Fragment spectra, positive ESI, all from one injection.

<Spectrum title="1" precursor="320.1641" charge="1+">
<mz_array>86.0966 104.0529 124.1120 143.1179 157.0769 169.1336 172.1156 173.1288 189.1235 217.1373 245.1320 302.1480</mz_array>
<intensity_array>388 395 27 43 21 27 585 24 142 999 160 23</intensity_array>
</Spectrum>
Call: [M+H]+ of C13H25N3O4S; a weak lead is Met-Leu-Gly, CSCCC(N)C(=O)NC(CC(C)C)C(=O)NCC(=O)O or something close to it. Class: Carboxylic acids and derivatives. tR 1.2 min.
Candidates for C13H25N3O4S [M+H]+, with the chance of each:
  Met-Leu-Gly, CSCCC(N)C(=O)NC(CC(C)C)C(=O)NCC(=O)O, p=0.19
  Met-Ile-Gly, CCC(C)C(NC(=O)C(N)CCSC)C(=O)NCC(=O)O, p=0.11
  other, p=0.70
Annotated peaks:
  86.0966 C5H12N+
  104.0529 C4H10NS+
  143.1179 C7H15N2O+
  172.1156 C9H18NS+
  189.1235 C8H17N2O3+
  217.1373 C10H21N2OS+
  245.1320 C11H21N2O2S+ loss of C2H5NO2

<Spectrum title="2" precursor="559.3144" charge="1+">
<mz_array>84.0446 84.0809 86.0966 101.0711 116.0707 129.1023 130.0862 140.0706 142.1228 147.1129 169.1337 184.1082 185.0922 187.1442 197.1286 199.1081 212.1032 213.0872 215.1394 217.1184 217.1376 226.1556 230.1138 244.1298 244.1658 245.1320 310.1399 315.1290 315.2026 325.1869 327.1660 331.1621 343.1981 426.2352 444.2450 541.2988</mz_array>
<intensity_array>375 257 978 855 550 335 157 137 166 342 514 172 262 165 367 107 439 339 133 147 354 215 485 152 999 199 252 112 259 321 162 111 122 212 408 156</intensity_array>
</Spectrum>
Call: Low-mass fragments fit 169.1337 C9H17N2O+, 147.1129 C6H15N2O2+, 142.1228 C8H16NO+, 140.0706 C7H10NO2+, 130.0862 C6H12NO2+, 129.1023 C6H13N2O+, 116.0707 C5H10NO2+, 101.0711 C4H9N2O+, 86.0966 C5H12N+, 84.0809 C5H10N+, 84.0446 C4H6NO+. Ranked ion formulas (unconfirmed): C29H43N4O7+, score 0.08. tR 1.1 min.

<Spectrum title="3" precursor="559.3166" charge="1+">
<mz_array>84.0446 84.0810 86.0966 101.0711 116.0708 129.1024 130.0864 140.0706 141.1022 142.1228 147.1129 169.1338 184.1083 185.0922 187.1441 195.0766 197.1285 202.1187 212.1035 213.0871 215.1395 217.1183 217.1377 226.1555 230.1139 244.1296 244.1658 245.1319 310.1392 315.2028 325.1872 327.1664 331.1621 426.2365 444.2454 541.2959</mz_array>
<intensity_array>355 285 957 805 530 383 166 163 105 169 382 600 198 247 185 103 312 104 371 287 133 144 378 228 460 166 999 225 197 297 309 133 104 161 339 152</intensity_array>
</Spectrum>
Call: Low-mass fragments fit 169.1338 C9H17N2O+, 147.1129 C6H15N2O2+, 142.1228 C8H16NO+, 141.1022 C7H13N2O+, 140.0706 C7H10NO2+, 130.0864 C6H12NO2+, 129.1024 C6H13N2O+, 116.0708 C5H10NO2+, 101.0711 C4H9N2O+, 86.0966 C5H12N+, 84.0810 C5H10N+, 84.0446 C4H6NO+. Ranked ion formulas (unconfirmed): C26H47N4O7S+, score 0.20. tR 1.1 min.

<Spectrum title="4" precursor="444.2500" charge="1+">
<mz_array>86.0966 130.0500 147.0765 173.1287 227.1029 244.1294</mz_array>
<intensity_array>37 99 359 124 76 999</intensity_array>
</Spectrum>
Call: Ranked ion formulas (unconfirmed): C24H34N3O5+, score 0.82. The first would be C24H33N3O5 as [M+H]+. If C24H34N3O5+: fragments: 244.1294 C10H18N3O4+, 227.1029 C10H15N2O4+, 173.1287 C8H17N2O2+, 147.0765 C5H11N2O3+, 130.0500 C5H8NO3+. tR 1.1 min.

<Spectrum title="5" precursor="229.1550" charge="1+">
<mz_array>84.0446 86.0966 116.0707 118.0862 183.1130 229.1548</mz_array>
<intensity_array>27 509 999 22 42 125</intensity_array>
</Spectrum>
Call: [M+H]+ of C11H20N2O3; a weak lead is H-Ile-Pro-OH, CCC(C)C(N)C(=O)N1CCCC1C(=O)O or something close to it. Class: Carboxylic acids and derivatives. tR 1.1 min.
Candidates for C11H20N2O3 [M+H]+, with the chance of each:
  H-Ile-Pro-OH, CCC(C)C(N)C(=O)N1CCCC1C(=O)O, p=0.18
  Leucylproline, CC(C)CC(N)C(=O)N1CCCC1C(=O)O, p=0.14
  other, p=0.68
Annotated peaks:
  86.0966 C5H12N+
  116.0707 C5H10NO2+
  183.1130 C9H15N2O2+ loss of C2H6O
  229.1548 C11H21N2O3+ (precursor)

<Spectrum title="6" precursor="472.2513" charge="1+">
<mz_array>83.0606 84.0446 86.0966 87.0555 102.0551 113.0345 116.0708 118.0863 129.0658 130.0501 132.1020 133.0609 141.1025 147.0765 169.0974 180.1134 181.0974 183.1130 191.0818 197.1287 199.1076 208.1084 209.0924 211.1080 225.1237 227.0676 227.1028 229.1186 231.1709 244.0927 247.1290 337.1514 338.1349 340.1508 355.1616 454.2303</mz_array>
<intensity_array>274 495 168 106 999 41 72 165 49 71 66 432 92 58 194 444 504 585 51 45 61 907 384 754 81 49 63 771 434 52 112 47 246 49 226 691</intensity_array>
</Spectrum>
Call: Low-mass fragments fit 169.0974 C8H13N2O2+, 147.0765 C5H11N2O3+, 141.1025 C7H13N2O+, 132.1020 C6H14NO2+, 130.0501 C5H8NO3+, 118.0863 C5H12NO2+, 116.0708 C5H10NO2+, 102.0551 C4H8NO2+, 87.0555 C3H7N2O+, 86.0966 C5H12N+, 84.0446 C4H6NO+, 83.0606 C4H7N2+. tR 1.1 min.

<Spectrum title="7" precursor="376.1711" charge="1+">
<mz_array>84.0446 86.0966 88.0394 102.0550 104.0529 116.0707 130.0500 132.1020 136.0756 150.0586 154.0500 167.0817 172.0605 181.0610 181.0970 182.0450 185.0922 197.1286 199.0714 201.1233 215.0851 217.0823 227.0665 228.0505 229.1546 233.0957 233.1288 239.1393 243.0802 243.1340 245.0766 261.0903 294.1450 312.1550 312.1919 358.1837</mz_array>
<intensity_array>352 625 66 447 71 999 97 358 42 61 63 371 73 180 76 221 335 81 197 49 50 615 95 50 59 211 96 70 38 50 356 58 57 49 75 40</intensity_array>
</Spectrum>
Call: [M+H]+ of C15H25N3O8; a weak lead is Glu-Asp-Ile, CCC(C)C(NC(=O)C(CC(=O)O)NC(=O)C(N)CCC(=O)O)C(=O)O or something close to it. Class: Polypeptides. tR 1.1 min.
Candidates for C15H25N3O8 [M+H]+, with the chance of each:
  Glu-Asp-Ile, CCC(C)C(NC(=O)C(CC(=O)O)NC(=O)C(N)CCC(=O)O)C(=O)O, p=0.27
  Glu-Asp-Leu, CC(C)CC(NC(=O)C(CC(=O)O)NC(=O)C(N)CCC(=O)O)C(=O)O, p=0.08
  other, p=0.65
Annotated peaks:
  84.0446 C4H6NO+
  86.0966 C5H12N+
  88.0394 C3H6NO2+
  102.0550 C4H8NO2+
  116.0707 C5H10NO2+
  130.0500 C5H8NO3+
  132.1020 C6H14NO2+
  136.0756 C8H10NO+
  154.0500 C7H8NO3+
  167.0817 C8H11N2O2+
  172.0605 C7H10NO4+
  181.0610 C8H9N2O3+
  181.0970 C9H13N2O2+
  182.0450 C8H8NO4+
  185.0922 C8H13N2O3+
  197.1286 C10H17N2O2+
  199.0714 C8H11N2O4+
  201.1233 C9H17N2O3+
  217.0823 C8H13N2O5+
  227.0665 C9H11N2O5+
  228.0505 C9H10NO6+
  229.1546 C11H21N2O3+
  233.1288 C13H17N2O2+
  239.1393 C12H19N2O3+
  243.1340 C11H19N2O4+
  245.0766 C9H13N2O6+
  294.1450 C14H20N3O4+ loss of CH6O4
  312.1550 C14H22N3O5+ loss of CH2O2 + H2O

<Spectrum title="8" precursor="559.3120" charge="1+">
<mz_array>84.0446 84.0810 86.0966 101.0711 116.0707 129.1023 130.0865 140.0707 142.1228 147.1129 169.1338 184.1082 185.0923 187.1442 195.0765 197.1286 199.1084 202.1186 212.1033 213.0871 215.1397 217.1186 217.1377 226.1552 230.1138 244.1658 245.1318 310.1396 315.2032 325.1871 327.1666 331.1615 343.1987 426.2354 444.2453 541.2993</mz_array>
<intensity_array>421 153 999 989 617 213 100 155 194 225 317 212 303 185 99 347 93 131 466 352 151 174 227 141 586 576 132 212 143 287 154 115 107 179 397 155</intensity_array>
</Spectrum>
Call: C24H43N6O9+; most likely C24H42N6O9 as [M+H]+. No structure assigned. This scan alone may not settle the call. tR 1.0 min.
Annotated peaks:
  84.0446 C4H6NO+
  84.0810 C5H10N+
  86.0966 C5H12N+
  101.0711 C4H9N2O+
  116.0707 C5H10NO2+
  129.1023 C6H13N2O+
  130.0865 C6H12NO2+
  140.0707 C7H10NO2+
  142.1228 C8H16NO+
  147.1129 C6H15N2O2+
  169.1338 C9H17N2O+
  184.1082 C8H14N3O2+
  185.0923 C8H13N2O3+
  187.1442 C9H19N2O2+
  195.0765 C9H11N2O3+
  197.1286 C10H17N2O2+
  199.1084 C9H15N2O3+
  202.1186 C8H16N3O3+
  212.1033 C9H14N3O3+
  213.0871 C9H13N2O4+
  215.1397 C10H19N2O3+
  217.1186 C9H17N2O4+
  226.1552 C11H20N3O2+
  230.1138 C9H16N3O4+
  244.1658 C11H22N3O3+
  245.1318 C19H17+
  310.1396 C14H20N3O5+
  315.2032 C14H27N4O4+
  331.1615 C13H23N4O6+
  343.1987 C15H27N4O5+
  426.2354 C19H32N5O6+
  444.2453 C19H34N5O7+
  541.2993 C24H41N6O8+ loss of H2O

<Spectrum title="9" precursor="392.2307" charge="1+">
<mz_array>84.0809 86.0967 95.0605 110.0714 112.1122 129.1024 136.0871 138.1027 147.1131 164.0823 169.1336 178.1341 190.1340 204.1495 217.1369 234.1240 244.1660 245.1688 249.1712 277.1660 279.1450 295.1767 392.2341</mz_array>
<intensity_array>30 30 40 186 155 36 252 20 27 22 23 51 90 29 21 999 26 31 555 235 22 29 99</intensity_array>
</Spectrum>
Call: Low-mass fragments fit 136.0871 C7H10N3+, 112.1122 C7H14N+, 110.0714 C5H8N3+. Ranked ion formulas (unconfirmed): C19H30N5O4+, score 0.15. tR 1.1 min.

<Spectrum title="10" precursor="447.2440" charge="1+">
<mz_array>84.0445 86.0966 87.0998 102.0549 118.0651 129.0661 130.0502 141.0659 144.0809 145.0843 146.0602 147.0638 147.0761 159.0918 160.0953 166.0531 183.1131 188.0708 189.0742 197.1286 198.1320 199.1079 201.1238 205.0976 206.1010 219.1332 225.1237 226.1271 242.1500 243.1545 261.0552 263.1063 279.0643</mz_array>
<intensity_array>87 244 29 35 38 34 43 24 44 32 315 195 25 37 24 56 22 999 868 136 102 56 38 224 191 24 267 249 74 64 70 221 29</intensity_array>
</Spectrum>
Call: C22H32N5O5+; most likely C22H31N5O5 as [M+H]+. No structure assigned. The selected precursor is its M+1 isotope peak. tR 1.1 min.

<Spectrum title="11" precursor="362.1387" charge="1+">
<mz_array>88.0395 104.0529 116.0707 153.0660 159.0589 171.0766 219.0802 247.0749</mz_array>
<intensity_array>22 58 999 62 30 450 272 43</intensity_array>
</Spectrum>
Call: [M+H]+ of C14H23N3O6S; a weak lead is Asp-Met-Pro, CSCCC(NC(=O)C(N)CC(=O)O)C(=O)N1CCCC1C(=O)O or something close to it. Class: Carboxylic acids and derivatives. tR 1.1 min.
Candidates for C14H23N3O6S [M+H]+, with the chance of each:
  Asp-Met-Pro, CSCCC(NC(=O)C(N)CC(=O)O)C(=O)N1CCCC1C(=O)O, p=0.41
  Met-Asp-Pro, CSCCC(N)C(=O)NC(CC(=O)O)C(=O)N1CCCC1C(=O)O, p=0.04
  other, p=0.55
Annotated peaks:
  104.0529 C4H10NS+
  116.0707 C5H10NO2+
  153.0660 C7H9N2O2+
  171.0766 C7H11N2O3+
  219.0802 C8H15N2O3S+
  247.0749 C9H15N2O4S+

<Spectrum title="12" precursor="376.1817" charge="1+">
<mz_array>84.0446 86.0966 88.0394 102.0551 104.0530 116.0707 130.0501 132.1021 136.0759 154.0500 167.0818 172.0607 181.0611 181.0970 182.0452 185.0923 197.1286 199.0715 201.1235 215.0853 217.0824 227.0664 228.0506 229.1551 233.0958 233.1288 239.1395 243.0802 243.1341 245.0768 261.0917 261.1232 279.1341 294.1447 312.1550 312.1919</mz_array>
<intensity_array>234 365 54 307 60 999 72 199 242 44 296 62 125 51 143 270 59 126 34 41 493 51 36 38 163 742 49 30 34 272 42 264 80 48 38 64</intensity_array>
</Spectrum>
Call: Low-mass fragments fit 172.0607 C7H10NO4+, 167.0818 C8H11N2O2+, 136.0759 C8H10NO+, 132.1021 C6H14NO2+, 130.0501 C5H8NO3+, 116.0707 C5H10NO2+, 102.0551 C4H8NO2+, 88.0394 C3H6NO2+, 86.0966 C5H12N+, 84.0446 C4H6NO+. tR 1.1 min.

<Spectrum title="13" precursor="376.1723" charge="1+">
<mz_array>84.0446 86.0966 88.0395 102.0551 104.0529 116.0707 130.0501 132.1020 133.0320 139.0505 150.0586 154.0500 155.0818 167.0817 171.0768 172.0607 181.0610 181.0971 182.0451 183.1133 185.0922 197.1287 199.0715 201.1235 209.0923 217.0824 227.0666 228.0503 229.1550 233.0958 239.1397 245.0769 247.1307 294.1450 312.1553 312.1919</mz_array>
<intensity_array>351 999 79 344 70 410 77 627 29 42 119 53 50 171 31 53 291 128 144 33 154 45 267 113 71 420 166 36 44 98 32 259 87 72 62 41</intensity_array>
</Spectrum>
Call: [M+H]+ of C15H25N3O8; a weak lead is Glu-Asp-Ile, CCC(C)C(NC(=O)C(CC(=O)O)NC(=O)C(N)CCC(=O)O)C(=O)O or something close to it. Class: Polypeptides. tR 1.0 min.
Candidates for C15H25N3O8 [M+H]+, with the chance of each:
  Glu-Asp-Ile, CCC(C)C(NC(=O)C(CC(=O)O)NC(=O)C(N)CCC(=O)O)C(=O)O, p=0.27
  Glu-Asp-Leu, CC(C)CC(NC(=O)C(CC(=O)O)NC(=O)C(N)CCC(=O)O)C(=O)O, p=0.08
  other, p=0.65
Annotated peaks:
  84.0446 C4H6NO+
  86.0966 C5H12N+
  88.0395 C3H6NO2+
  102.0551 C4H8NO2+
  116.0707 C5H10NO2+
  130.0501 C5H8NO3+
  132.1020 C6H14NO2+
  139.0505 C6H7N2O2+
  154.0500 C7H8NO3+
  155.0818 C7H11N2O2+
  167.0817 C8H11N2O2+
  172.0607 C7H10NO4+
  181.0610 C8H9N2O3+
  181.0971 C9H13N2O2+
  182.0451 C8H8NO4+
  185.0922 C8H13N2O3+
  197.1287 C10H17N2O2+
  199.0715 C8H11N2O4+
  201.1235 C9H17N2O3+
  209.0923 C10H13N2O3+
  217.0824 C8H13N2O5+
  227.0666 C9H11N2O5+
  229.1550 C11H21N2O3+
  245.0769 C9H13N2O6+
  294.1450 C14H20N3O4+ loss of CH6O4
  312.1553 C14H22N3O5+ loss of CH2O2 + H2O

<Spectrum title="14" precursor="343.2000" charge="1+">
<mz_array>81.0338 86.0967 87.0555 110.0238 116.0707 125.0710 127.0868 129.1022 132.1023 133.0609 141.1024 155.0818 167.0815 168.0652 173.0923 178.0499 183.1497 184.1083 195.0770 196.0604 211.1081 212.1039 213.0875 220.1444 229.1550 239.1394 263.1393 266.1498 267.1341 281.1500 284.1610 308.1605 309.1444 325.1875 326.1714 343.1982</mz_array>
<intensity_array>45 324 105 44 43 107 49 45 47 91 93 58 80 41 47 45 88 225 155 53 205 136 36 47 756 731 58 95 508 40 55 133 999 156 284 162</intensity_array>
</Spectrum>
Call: Ion formula probably C15H27N4O5+. tR 1.0 min.
Annotated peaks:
  81.0338 C5H5O+
  86.0967 C5H12N+
  87.0555 C3H7N2O+
  110.0238 C5H4NO2+
  116.0707 C5H10NO2+
  125.0710 C6H9N2O+
  127.0868 C6H11N2O+
  129.1022 C6H13N2O+
  132.1023 C6H14NO2+
  133.0609 C4H9N2O3+
  141.1024 C7H13N2O+
  155.0818 C7H11N2O2+
  167.0815 C8H11N2O2+
  168.0652 C8H10NO3+
  173.0923 C7H13N2O3+
  178.0499 C9H8NO3+
  183.1497 C10H19N2O+
  184.1083 C8H14N3O2+
  195.0770 C9H11N2O3+
  196.0604 C9H10NO4+
  211.1081 C10H15N2O3+
  212.1039 C9H14N3O3+
  220.1444 C12H18N3O+
  229.1550 C11H21N2O3+
  239.1394 C12H19N2O3+
  263.1393 C14H19N2O3+ loss of CH8N2O2
  266.1498 C13H20N3O3+ loss of C2H7NO2
  267.1341 C13H19N2O4+ loss of C2H8N2O
  284.1610 C13H22N3O4+ loss of C2H5NO
  308.1605 C15H22N3O4+ loss of H2O + NH3
  325.1875 C15H25N4O4+ loss of H2O
  326.1714 C15H24N3O5+ loss of NH3
  343.1982 C15H27N4O5+ (precursor)

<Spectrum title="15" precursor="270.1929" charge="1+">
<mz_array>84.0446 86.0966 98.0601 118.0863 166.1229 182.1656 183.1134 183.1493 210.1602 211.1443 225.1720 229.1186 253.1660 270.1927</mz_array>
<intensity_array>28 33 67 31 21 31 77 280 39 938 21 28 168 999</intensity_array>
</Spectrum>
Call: [M+H]+ of C12H23N5O2; a weak lead is cyclo(L-Leu-Arg), CC(C)CC1NC(=O)C(CCCNC(=N)N)NC1=O or something close to it. Class: Carboxylic acids and derivatives. tR 1.0 min.
Candidates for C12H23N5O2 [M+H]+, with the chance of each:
  cyclo(L-Leu-Arg), CC(C)CC1NC(=O)C(CCCNC(=N)N)NC1=O, p=0.42
  CCC(C)C1NC(=O)C(CCCNC(=N)N)NC1=O (in silico), p=0.08
  other, p=0.50
Annotated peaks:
  98.0601 C5H8NO+
  183.1134 C9H15N2O2+ loss of C3H9N3
  183.1493 C10H19N2O+ loss of C2H5N3O
  210.1602 C11H20N3O+ loss of CH4N2O
  211.1443 C11H19N2O2+ loss of CH5N3
  253.1660 C12H21N4O2+ loss of NH3
  270.1927 C12H24N5O2+ (precursor)

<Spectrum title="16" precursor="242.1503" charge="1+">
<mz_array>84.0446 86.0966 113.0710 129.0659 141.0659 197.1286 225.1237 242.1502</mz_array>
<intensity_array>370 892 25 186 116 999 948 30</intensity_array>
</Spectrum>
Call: [M+H]+ of C11H19N3O3; a weak lead is CC(C)CC1NC(=O)C(CCC(N)=O)NC1=O or something close to it. Class: Carboxylic acids and derivatives. tR 1.2 min.
Candidates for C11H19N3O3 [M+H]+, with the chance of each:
  CC(C)CC1NC(=O)C(CCC(N)=O)NC1=O, p=0.64
  3-(5-butan-2-yl-3,6-dioxopiperazin-2-yl)propanamide, CCC(C)C1NC(=O)C(CCC(N)=O)NC1=O (in silico), p=0.03
  other, p=0.33
Annotated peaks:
  84.0446 C4H6NO+
  86.0966 C5H12N+
  129.0659 C5H9N2O2+
  141.0659 C6H9N2O2+
  197.1286 C10H17N2O2+ loss of CH3NO
  225.1237 C11H17N2O3+ loss of NH3
  242.1502 C11H20N3O3+ (precursor)

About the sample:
Organism or sample type: Bacillus cereus
Instrument: Q Exactive
Preparation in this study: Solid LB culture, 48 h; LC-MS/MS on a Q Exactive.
Run details: genotype: wild type; strain: AH187; medium: LB agar; time: 48 h
Data set: Baccereus
Tags: Bacillus cereus mutants
